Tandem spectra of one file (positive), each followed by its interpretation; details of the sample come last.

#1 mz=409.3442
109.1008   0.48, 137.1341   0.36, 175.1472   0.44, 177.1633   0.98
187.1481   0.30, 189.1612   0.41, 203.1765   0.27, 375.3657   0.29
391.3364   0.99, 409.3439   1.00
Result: Low-mass fragments fit 109.1008 C8H13+. Retention 16.1 min.

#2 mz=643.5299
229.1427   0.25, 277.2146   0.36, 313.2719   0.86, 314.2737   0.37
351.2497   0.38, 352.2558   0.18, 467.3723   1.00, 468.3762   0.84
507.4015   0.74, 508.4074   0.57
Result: C37H72NO7+; most likely C37H68O7 as [M+NH4]+. No structure assigned. The selected precursor is its M+1 isotope peak. Retention 16.0 min.

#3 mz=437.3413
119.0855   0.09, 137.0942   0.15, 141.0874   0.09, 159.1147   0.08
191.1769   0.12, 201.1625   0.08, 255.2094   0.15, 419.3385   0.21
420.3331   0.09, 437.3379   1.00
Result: Best ion formula, uncertain: C30H45O2+. Retention 16.7 min.

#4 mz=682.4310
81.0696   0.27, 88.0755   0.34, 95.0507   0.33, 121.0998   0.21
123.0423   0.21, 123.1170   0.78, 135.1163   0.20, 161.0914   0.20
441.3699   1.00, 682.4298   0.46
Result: Best ion formula, uncertain: C40H60NO8+. Retention 16.7 min.
Peaks: m/z 682.4298 precursor; m/z 441.3699 C30H49O2+; m/z 135.1163 C10H15+; m/z 123.1170 C9H15+; m/z 123.0423 C7H7O2+; m/z 88.0755 C4H10NO+; m/z 81.0696 C6H9+

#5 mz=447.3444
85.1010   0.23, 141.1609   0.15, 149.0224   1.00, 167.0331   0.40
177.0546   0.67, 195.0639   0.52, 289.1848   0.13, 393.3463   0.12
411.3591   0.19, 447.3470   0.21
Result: Low-mass fragments fit 85.1010 C6H13+. Retention 16.8 min.

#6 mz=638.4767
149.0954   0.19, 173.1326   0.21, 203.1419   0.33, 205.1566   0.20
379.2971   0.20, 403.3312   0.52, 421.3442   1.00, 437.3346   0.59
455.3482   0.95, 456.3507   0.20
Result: Low-mass fragments fit 149.0954 C10H13O+. Retention 16.0 min.

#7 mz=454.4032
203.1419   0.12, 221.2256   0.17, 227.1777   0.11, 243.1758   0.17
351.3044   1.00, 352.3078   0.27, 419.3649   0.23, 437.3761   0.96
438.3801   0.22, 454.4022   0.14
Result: Best ion formula, uncertain: C31H52NO+. Retention 16.9 min.

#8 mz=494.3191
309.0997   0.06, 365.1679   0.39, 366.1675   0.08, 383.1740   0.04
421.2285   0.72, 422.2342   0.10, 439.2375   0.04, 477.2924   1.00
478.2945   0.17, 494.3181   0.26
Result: Ranked ion formulas (unconfirmed): C35H41FN+ (47% of fragment height). Retention 16.1 min.

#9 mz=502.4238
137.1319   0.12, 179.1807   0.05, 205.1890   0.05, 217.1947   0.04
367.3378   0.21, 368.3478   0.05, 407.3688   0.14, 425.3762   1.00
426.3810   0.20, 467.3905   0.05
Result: Ranked ion formulas (unconfirmed): C32H56NO3+ (43% of fragment height). If C32H56NO3+: fragments: 425.3762 C30H49O+, 137.1319 C10H17+. Retention 16.7 min.

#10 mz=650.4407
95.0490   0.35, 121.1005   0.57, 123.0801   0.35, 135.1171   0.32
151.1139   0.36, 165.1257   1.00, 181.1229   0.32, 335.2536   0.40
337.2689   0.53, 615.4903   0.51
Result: Low-mass fragments fit 123.0801 C8H11O+, 95.0490 C6H7O+. Retention 16.4 min.

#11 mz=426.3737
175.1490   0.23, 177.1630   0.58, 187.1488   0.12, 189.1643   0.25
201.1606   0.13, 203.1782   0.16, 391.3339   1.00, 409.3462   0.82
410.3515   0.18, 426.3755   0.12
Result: Losses from the precursor: NH3 to 409.3462, H2O + NH3 to 391.3339. Retention 16.1 min.

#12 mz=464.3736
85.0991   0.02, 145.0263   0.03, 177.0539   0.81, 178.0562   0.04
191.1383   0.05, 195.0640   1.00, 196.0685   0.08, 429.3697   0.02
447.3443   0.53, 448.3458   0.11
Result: [M+NH4]+ of C28H46O4; a weak lead is octadecyl (E)-3-(4-hydroxy-3-methoxyphenyl)prop-2-enoate, CCCCCCCCCCCCCCCCCCOC(=O)C=Cc1ccc(O)c(OC)c1 or something close to it. Class: Cinnamic acids and derivatives. Retention 16.9 min.
Peaks: m/z 447.3443 C28H47O4+ (loss of NH3); m/z 195.0640 C10H11O4+; m/z 177.0539 C10H9O3+
Candidates for C28H46O4 [M+NH4]+, with the chance of each: 0.23 octadecyl (E)-3-(4-hydroxy-3-methoxyphenyl)prop-2-enoate, CCCCCCCCCCCCCCCCCCOC(=O)C=Cc1ccc(O)c(OC)c1; 0.08 COc1cc(C=CC(=O)OCCCCCCCCCCCCCCCC(C)C)ccc1O; 0.69 something else

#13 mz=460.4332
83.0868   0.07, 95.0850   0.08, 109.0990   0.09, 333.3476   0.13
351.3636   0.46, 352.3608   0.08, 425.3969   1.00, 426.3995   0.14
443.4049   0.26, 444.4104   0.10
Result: Losses from the precursor: NH3 to 443.4049. Low-mass fragments fit 95.0850 C7H11+. Retention 16.8 min.

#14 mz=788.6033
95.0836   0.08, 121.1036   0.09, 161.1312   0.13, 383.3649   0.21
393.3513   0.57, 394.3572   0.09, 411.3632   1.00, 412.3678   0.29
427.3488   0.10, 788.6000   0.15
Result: Unknown. Retention 16.9 min.

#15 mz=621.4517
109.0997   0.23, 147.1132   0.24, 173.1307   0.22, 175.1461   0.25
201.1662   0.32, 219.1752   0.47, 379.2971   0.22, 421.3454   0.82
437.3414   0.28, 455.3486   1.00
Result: Best ion formula, uncertain: C40H61O5+. Retention 15.9 min.
Peaks: m/z 455.3486 C30H47O3+; m/z 421.3454 C30H45O+; m/z 379.2971 C27H39O+; m/z 175.1461 C13H19+; m/z 173.1307 C13H17+; m/z 109.0997 C8H13+

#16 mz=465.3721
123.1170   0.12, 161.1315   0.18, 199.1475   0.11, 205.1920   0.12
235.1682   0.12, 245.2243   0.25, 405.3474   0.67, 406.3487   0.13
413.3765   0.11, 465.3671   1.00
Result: Best ion formula, uncertain: C32H49O2+. This ion alone may not settle the call. Retention 16.4 min.
Peaks: m/z 465.3671 precursor; m/z 405.3474 C30H45+ (loss of C2H4O2); m/z 245.2243 C18H29+; m/z 235.1682 C15H23O2+; m/z 199.1475 C15H19+; m/z 123.1170 C9H15+

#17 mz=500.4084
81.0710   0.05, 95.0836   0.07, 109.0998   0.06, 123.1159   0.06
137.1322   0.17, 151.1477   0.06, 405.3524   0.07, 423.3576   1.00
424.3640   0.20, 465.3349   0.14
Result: C32H54NO3+; most likely C32H50O3 as [M+NH4]+. No structure assigned. A better scan would help confirm this. Retention 16.0 min.
Peaks: m/z 423.3576 C30H47O+ (loss of C2H7NO2); m/z 151.1477 C11H19+; m/z 137.1322 C10H17+; m/z 123.1159 C9H15+; m/z 109.0998 C8H13+

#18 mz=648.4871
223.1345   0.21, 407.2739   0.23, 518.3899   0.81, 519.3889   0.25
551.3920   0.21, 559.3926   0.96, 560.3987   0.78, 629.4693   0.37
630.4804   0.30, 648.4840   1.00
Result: Unknown. Retention 16.9 min.

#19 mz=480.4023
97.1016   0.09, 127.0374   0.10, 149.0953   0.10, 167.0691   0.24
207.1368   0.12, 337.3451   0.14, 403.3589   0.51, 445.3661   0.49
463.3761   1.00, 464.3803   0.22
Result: C29H54NO4+; most likely C29H50O4 as [M+NH4]+. No structure assigned. A better scan would help confirm this. Retention 15.9 min.
Peaks: m/z 463.3761 C29H51O4+ (loss of NH3); m/z 445.3661 C29H49O3+ (loss of H2O + NH3); m/z 337.3451 C23H45O+; m/z 207.1368 C13H19O2+; m/z 167.0691 C9H11O3+; m/z 149.0953 C10H13O+; m/z 127.0374 C6H7O3+
Candidates for C29H50O4 [M+NH4]+, with the chance of each: 0.30 Alpha-Tocospiro A, CC(=O)C1(O)C(C)=C(C)C(=O)C12CCC(C)(CCCC(C)CCCC(C)CCCC(C)C)O2; 0.12 CC(=O)C12OC(C)(CCCC(C)CCCC(C)CCCC(C)C)CCC1(O)C(=O)C(C)=C2C; 0.58 something else

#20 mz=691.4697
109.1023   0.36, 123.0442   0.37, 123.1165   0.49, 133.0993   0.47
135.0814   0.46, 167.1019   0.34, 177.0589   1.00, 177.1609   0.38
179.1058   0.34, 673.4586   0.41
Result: Low-mass fragments fit 123.1165 C9H15+. Retention 16.6 min.

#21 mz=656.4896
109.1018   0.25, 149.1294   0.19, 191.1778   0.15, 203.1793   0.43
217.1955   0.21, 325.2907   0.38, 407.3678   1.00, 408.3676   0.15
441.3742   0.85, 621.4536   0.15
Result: Best ion formula, uncertain: C40H66NO6+. Retention 16.7 min.

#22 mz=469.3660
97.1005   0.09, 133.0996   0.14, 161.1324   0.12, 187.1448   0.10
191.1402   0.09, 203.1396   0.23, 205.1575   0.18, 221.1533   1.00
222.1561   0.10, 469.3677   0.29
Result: Best ion formula, uncertain: C31H49O3+. Retention 16.0 min.

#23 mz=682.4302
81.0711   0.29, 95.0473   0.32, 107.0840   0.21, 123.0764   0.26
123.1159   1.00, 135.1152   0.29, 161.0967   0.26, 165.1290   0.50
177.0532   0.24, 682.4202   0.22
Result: Best ion formula, uncertain: C40H60NO8+. Retention 16.3 min.

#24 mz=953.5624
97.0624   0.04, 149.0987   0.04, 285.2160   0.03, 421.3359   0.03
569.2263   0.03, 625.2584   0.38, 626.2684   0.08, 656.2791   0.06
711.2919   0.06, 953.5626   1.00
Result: Unassigned. Retention 16.0 min.

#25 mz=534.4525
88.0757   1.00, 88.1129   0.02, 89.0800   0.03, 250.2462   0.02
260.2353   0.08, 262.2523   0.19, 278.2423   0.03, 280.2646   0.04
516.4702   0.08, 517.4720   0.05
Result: Low-mass fragments fit 88.0757 C4H10NO+. Ranked ion formulas (unconfirmed): C33H60NO4+ (50% of fragment height). Retention 16.5 min.

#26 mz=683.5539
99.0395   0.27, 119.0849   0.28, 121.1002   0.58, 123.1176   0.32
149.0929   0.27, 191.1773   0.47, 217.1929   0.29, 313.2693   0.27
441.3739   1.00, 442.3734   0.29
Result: Low-mass fragments fit 119.0849 C9H11+. Retention 16.9 min.

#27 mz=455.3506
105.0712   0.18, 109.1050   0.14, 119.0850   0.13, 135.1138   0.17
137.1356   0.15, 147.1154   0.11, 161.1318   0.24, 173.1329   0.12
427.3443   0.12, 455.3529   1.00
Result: Low-mass fragments fit 147.1154 C11H15+, 119.0850 C9H11+. Retention 16.6 min.

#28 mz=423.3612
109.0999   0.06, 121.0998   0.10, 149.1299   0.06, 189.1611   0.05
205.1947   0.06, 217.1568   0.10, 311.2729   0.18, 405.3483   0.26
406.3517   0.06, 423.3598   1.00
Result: Composition C30H47O+; not identified further. Retention 16.8 min.

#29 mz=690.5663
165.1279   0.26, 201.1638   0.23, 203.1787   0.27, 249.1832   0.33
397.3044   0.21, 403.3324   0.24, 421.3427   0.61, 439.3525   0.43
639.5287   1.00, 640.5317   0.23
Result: Unassigned. Retention 16.8 min.

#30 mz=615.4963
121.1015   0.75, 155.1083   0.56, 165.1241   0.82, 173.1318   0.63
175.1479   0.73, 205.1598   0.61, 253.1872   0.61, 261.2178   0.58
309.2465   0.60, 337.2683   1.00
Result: Composition C39H67O5+; not identified further. A better scan would help confirm this. Some main peaks are unassigned, so the spectrum may be mixed. Retention 16.4 min.

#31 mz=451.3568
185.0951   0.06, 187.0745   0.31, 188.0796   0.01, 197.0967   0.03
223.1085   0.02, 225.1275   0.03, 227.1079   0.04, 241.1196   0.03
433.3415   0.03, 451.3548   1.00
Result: [M+H]+ of C31H46O2; a weak lead is Phylloquinone, CC(=CCC1=C(C)C(=O)c2ccccc2C1=O)CCCC(C)CCCC(C)CCCC(C)C or something close to it. Class: Prenol lipids. Retention 16.6 min.
Peaks: m/z 451.3548 precursor; m/z 187.0745 C12H11O2+; m/z 185.0951 C13H13O+
Candidates, with the chance of each: 0.35 Phylloquinone, CC(=CCC1=C(C)C(=O)c2ccccc2C1=O)CCCC(C)CCCC(C)CCCC(C)C as [M+H]+; 0.12 Cc1c2c(c3ccccc3c1O)OC(C)(CCCC(C)CCCC(C)CCCC(C)C)C=C2 as [M+H]+; 0.04 2-Hydroxy-vitamin K, CC(=CCC1C(=O)c2ccccc2C(=O)C1(C)O)CCCC(C)CCCC(C)CCCC(C)C as [M+H-H2O]+; 0.03 3-hydroxy-2-methyl-3-phytyl-2,3-dihydro-1,4-naphthoquinone, CC(=CCC1(O)C(=O)c2ccccc2C(=O)C1C)CCCC(C)CCCC(C)CCCC(C)C as [M+H-H2O]+; 0.46 something else

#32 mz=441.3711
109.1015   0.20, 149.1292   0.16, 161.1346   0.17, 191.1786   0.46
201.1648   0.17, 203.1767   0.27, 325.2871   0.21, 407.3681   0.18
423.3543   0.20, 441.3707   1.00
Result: Composition C30H49O2+; not identified further. A better scan would help confirm this. Retention 16.9 min.

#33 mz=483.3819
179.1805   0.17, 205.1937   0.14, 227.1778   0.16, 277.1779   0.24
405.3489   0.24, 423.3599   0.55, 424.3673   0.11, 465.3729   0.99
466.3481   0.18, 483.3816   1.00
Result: Composition C32H51O3+; not identified further. Retention 16.9 min.
Peaks: m/z 483.3816 precursor; m/z 424.3673 C30H48O+•; m/z 423.3599 C30H47O+ (loss of C2H4O2); m/z 405.3489 C30H45+ (loss of C2H6O3); m/z 277.1779 C17H25O3+; m/z 227.1778 C17H23+; m/z 205.1937 C15H25+

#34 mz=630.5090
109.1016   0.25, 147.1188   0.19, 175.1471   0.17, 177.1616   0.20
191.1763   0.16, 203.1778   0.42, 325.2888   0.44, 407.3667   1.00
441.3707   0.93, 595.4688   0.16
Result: Losses from the precursor: H2O + NH3 to 595.4688. Retention 16.4 min.

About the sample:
Source: Euphorbia acanthothamnos
Instrument: maXis
Sample metadata: extract: ethyl acetate then acetonitrile; setting: botanical garden greenhouse; material: whole plant, pooled specimens; method: LC-MS/MS reverse phase C18, ESI positive, qTOF maXis II
Data set: Metabolomic profiles of 43 Euphorbia species
Tags: Euphorbia, LC-MS
